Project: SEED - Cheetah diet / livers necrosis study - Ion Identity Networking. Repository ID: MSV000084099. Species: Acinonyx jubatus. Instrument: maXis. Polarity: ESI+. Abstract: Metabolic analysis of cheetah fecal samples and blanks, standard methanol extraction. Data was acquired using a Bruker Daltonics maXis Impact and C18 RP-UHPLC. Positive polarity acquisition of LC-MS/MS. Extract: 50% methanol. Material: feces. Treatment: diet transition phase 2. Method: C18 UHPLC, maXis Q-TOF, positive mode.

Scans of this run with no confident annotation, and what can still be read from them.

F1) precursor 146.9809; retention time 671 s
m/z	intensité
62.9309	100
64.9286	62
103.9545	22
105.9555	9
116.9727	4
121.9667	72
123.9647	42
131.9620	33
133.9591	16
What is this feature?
Likely inorganic or metal-containing ion.

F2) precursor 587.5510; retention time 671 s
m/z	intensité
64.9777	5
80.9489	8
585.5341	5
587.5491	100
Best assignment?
Likely inorganic or metal-containing ion. This scan alone may not settle the call.

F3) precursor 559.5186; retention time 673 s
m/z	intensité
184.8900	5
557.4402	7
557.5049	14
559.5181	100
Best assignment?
Likely inorganic or metal-containing ion. This scan alone may not settle the call.

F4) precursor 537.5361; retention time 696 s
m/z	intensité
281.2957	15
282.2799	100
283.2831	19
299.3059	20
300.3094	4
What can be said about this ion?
Tentatively N-[2-(hexadecanoylamino)ethyl]hexadecanamide, CCCCCCCCCCCCCCCC(=O)NCCNC(=O)CCCCCCCCCCCCCCC or a related isomer (C34H68N2O2, [M+H]+).
Peak assignments: 299.3059 = C18H39N2O+; 282.2799 = C18H36NO+; 281.2957 = C18H37N2+
Ranked candidates for C34H68N2O2 [M+H]+: N-[2-(hexadecanoylamino)ethyl]hexadecanamide, CCCCCCCCCCCCCCCC(=O)NCCNC(=O)CCCCCCCCCCCCCCC 0.68; other 0.32

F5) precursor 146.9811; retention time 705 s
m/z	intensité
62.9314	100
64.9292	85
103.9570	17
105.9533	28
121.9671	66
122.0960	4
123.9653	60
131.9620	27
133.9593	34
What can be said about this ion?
Likely inorganic or metal-containing ion.

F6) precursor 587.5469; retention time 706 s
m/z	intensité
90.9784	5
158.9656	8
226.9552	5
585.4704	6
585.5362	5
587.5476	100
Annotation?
Likely inorganic or metal-containing ion.

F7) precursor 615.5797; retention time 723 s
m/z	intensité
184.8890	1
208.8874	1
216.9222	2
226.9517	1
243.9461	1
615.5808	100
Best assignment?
Likely inorganic or metal-containing ion.

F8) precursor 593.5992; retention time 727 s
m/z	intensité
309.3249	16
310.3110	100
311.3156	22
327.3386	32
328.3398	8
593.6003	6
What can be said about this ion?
Best ion formula, uncertain: C38H77N2O2+. This spectrum alone may not be enough to confirm it.
Peak assignments: 593.6003 = C38H77N2O2+ (precursor); 327.3386 = C20H43N2O+; 310.3110 = C20H40NO+
Ranked candidates for C38H76N2O2 [M+H]+: CCCCCCCCCCCCCCCCCC(=O)NCCNC(=O)CCCCCCCCCCCCCCCCC 0.52; N-(2-aminoethyl)-N-octadecanoyloctadecanamide, CCCCCCCCCCCCCCCCCC(=O)N(CCN)C(=O)CCCCCCCCCCCCCCCCC 0.03; other 0.45

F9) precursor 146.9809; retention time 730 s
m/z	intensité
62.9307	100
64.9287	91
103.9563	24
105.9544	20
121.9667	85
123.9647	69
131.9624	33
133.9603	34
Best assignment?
Likely inorganic or metal-containing ion.

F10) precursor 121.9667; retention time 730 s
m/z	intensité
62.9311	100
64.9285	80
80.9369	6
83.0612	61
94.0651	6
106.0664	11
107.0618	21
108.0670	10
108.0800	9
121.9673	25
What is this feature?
Likely inorganic or metal-containing ion.

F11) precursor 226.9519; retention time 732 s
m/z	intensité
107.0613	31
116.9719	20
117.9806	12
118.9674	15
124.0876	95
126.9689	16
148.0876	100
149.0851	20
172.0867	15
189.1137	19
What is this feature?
Likely inorganic or metal-containing ion. This scan alone may not settle the call.

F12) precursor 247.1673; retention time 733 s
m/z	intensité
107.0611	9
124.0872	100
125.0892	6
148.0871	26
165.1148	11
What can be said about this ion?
Best ion formula, uncertain: C12H19N6+.
Peak assignments: 165.1148 = C8H13N4+ (C4H6N2 lost); 148.0871 = C8H10N3+ (C4H9N3 lost); 124.0872 = C6H10N3+ (C6H9N3 lost); 107.0611 = C6H7N2+ (C6H12N4 lost)

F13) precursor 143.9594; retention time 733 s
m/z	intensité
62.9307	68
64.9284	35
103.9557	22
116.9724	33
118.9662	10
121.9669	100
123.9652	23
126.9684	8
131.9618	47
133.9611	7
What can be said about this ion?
Likely inorganic or metal-containing ion.

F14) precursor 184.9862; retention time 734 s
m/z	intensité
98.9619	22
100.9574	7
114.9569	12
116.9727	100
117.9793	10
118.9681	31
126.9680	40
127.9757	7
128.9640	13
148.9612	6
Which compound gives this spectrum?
Likely inorganic or metal-containing ion.

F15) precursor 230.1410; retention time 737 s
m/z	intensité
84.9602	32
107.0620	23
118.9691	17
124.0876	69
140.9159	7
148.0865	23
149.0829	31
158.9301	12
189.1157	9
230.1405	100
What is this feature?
Best ion formula, uncertain: C12H16N5+. This scan alone may not settle the call.

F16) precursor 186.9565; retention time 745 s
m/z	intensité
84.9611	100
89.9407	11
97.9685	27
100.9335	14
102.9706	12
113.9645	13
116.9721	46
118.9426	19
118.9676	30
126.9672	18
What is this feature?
Likely inorganic or metal-containing ion.

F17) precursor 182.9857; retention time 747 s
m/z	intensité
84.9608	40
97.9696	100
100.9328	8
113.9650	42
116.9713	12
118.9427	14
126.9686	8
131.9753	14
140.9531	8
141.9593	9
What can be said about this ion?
Likely inorganic or metal-containing ion.
